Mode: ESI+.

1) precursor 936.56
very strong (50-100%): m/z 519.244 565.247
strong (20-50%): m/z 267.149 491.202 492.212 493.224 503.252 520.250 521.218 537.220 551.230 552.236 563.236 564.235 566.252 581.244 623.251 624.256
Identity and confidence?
Best ion formula, uncertain: C55H75N4O9+. The selected precursor is its M+1 isotope peak. (p = 0.55). It comes off at 10.1 min.

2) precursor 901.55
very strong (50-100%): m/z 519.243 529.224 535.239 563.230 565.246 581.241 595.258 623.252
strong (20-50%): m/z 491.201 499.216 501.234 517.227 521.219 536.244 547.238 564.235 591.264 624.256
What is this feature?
No confident formula. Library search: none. It comes off at 10.1 min.

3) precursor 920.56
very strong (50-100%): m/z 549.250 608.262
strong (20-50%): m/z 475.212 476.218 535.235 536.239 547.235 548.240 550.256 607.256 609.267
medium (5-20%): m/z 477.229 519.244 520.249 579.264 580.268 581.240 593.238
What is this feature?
Ion C55H75N4O8+, likely [M+H]+ of C55H74N4O8; structure open. The selected precursor is its M+1 isotope peak. (p = 0.74). It comes off at 10.1 min.

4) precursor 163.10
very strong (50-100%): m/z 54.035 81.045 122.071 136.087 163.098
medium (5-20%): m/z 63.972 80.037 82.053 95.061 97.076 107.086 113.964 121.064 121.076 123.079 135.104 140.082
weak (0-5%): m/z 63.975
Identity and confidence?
Low-mass fragments fit 107.086 C8H11+, 95.061 C5H7N2+, 81.045 C4H5N2+, 54.035 C3H4N+. No confident formula. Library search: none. It comes off at 10.2 min.

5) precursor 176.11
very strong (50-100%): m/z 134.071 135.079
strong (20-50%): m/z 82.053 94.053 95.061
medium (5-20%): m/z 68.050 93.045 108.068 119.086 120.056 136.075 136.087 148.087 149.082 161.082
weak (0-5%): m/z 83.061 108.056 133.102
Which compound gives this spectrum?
No confident formula. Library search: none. It comes off at 10.2 min.

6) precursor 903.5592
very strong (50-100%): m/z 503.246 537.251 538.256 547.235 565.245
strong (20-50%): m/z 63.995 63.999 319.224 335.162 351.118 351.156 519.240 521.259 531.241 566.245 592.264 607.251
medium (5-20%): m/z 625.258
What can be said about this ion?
No confident formula. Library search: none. It comes off at 10.2 min.

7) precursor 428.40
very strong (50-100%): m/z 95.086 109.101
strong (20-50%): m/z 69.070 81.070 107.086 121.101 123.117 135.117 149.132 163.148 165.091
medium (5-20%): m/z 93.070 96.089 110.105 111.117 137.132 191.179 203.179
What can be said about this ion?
Low-mass fragments fit 163.148 C12H19+, 149.132 C11H17+, 137.132 C10H17+, 135.117 C10H15+, 123.117 C9H15+, 111.117 C8H15+, 109.101 C8H13+, 107.086 C8H11+, 95.086 C7H11+, 93.070 C7H9+, 81.070 C6H9+, 69.070 C5H9+. No confident formula. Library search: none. It comes off at 10.2 min.

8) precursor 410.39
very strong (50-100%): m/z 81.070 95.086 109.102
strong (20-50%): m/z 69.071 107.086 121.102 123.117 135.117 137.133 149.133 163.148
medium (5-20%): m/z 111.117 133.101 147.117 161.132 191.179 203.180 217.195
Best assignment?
Low-mass fragments fit 163.148 C12H19+, 161.132 C12H17+, 149.133 C11H17+, 147.117 C11H15+, 137.133 C10H17+, 135.117 C10H15+, 133.101 C10H13+, 123.117 C9H15+, 111.117 C8H15+, 109.102 C8H13+, 107.086 C8H11+, 95.086 C7H11+, 81.070 C6H9+, 69.071 C5H9+. No confident formula. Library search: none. It comes off at 10.3 min.

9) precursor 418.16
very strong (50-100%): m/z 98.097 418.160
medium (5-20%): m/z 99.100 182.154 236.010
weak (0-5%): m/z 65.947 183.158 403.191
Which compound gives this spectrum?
Tentatively CC(C)CC(=O)N1CCCC(COc2cccc3c2C(N)=NS(=O)(=O)N3)C1 (C18H26N4O4S, [M+Na]+). The selected precursor is its M+1 isotope peak. (p = 0.60). It comes off at 10.3 min.

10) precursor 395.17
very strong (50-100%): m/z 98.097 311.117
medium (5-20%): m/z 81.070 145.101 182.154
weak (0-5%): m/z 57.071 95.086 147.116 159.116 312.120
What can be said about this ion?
Low-mass fragments fit 145.101 C11H13+, 98.097 C6H12N+, 81.070 C6H9+. No confident formula. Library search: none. It comes off at 10.3 min.

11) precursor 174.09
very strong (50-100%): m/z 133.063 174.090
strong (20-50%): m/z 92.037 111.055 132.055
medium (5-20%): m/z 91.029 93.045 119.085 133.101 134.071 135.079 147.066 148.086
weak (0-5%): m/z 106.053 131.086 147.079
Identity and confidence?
Low-mass fragments fit 134.071 C7H8N3+, 132.055 C7H6N3+, 131.086 C10H11+, 119.085 C9H11+. No confident formula. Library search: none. It comes off at 10.3 min.

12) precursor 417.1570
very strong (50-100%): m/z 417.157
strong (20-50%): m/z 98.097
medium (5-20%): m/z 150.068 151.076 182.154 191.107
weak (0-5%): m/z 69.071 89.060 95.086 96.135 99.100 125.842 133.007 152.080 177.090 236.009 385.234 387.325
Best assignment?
Low-mass fragments fit 98.097 C6H12N+, 95.086 C7H11+, 89.060 C4H9O2+. No confident formula. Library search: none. It comes off at 10.4 min.

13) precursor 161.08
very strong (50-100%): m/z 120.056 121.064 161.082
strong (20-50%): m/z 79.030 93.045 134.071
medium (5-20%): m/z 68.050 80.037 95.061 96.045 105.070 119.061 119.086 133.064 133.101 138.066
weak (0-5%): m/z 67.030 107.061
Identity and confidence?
Low-mass fragments fit 107.061 C6H7N2+, 96.045 C5H6NO+, 95.061 C5H7N2+, 93.045 C5H5N2+, 79.030 C4H3N2+, 68.050 C4H6N+, 67.030 C3H3N2+. No confident formula. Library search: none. It comes off at 10.4 min.

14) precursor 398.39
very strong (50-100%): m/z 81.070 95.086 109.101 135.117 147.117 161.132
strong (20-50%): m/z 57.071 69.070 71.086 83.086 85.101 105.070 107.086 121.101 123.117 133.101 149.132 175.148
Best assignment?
Low-mass fragments fit 161.132 C12H17+, 149.132 C11H17+, 147.117 C11H15+, 135.117 C10H15+, 133.101 C10H13+, 123.117 C9H15+, 109.101 C8H13+, 107.086 C8H11+, 105.070 C8H9+, 95.086 C7H11+, 85.101 C6H13+, 83.086 C6H11+, 81.070 C6H9+, 71.086 C5H11+, 69.070 C5H9+, 57.071 C4H9+. No confident formula. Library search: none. It comes off at 10.4 min.

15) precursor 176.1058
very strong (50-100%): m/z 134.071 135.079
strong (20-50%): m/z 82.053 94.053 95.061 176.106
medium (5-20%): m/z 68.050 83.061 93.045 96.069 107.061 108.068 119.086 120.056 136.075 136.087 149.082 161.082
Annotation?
Low-mass fragments fit 136.087 C7H10N3+, 134.071 C7H8N3+, 119.086 C9H11+, 107.061 C6H7N2+, 68.050 C4H6N+. No confident formula. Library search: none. It comes off at 10.5 min.

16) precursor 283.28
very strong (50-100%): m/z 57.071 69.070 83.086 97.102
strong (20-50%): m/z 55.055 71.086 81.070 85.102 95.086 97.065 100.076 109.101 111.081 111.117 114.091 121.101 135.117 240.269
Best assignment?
Low-mass fragments fit 83.086 C6H11+, 81.070 C6H9+, 71.086 C5H11+, 69.070 C5H9+, 57.071 C4H9+, 55.055 C4H7+. No confident formula. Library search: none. It comes off at 10.5 min.

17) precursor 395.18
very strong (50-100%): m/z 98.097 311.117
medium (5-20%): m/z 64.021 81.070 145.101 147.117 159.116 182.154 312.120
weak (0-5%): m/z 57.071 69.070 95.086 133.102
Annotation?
Low-mass fragments fit 159.116 C12H15+, 147.117 C11H15+, 145.101 C11H13+, 98.097 C6H12N+, 81.070 C6H9+. No confident formula. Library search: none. It comes off at 10.5 min.

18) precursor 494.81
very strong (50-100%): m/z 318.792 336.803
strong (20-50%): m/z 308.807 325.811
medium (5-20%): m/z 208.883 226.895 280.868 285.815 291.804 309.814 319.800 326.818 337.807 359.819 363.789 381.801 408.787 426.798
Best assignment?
Likely inorganic or metal-containing ion. (p = 0.80). It comes off at 10.5 min.

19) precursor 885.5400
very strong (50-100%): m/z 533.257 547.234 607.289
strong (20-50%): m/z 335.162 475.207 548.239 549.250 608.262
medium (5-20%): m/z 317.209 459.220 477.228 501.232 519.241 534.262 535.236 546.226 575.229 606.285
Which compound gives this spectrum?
No confident formula. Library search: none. It comes off at 10.6 min.

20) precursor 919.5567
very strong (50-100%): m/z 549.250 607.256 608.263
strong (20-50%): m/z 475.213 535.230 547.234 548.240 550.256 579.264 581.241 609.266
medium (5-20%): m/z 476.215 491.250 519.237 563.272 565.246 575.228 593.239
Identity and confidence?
No confident formula. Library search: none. It comes off at 10.6 min.

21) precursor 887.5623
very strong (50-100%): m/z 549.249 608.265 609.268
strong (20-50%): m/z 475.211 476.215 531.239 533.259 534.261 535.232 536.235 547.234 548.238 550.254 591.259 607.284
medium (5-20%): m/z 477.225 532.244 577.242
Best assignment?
Best ion formula, uncertain: C55H73N4O6+. The selected precursor is its M+2 isotope peak. (p = 0.57). It comes off at 10.6 min.

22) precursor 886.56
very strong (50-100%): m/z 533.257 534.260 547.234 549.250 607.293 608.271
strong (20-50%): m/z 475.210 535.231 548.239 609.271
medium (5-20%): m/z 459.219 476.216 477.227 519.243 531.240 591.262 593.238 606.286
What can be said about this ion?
Best ion formula, uncertain: C55H73N4O6+. The selected precursor is its M+1 isotope peak. (p = 0.67). It comes off at 10.6 min.

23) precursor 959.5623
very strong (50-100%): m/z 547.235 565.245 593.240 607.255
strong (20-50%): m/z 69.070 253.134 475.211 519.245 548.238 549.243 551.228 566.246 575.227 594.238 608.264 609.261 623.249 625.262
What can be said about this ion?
Low-mass fragments fit 69.070 C5H9+. No confident formula. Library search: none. It comes off at 10.7 min.

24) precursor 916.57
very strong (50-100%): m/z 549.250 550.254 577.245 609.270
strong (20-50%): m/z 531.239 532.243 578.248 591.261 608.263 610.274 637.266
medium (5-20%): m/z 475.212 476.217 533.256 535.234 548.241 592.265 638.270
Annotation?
No confident formula. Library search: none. It comes off at 10.7 min.

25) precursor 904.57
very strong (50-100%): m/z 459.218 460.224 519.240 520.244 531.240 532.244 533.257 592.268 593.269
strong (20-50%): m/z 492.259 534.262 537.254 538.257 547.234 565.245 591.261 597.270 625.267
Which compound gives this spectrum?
Best ion formula, uncertain: C55H75N4O7+. The selected precursor is its M+1 isotope peak. (p = 0.73). It comes off at 10.7 min.

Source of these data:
Sample origin: Euphorbiaceae
Mass spectrometer: Q-Exactive Plus
Preparation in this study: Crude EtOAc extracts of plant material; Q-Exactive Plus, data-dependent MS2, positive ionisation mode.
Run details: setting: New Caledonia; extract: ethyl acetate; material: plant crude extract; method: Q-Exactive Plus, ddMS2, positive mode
Project: New Caledonian Euphorbiaceae part1
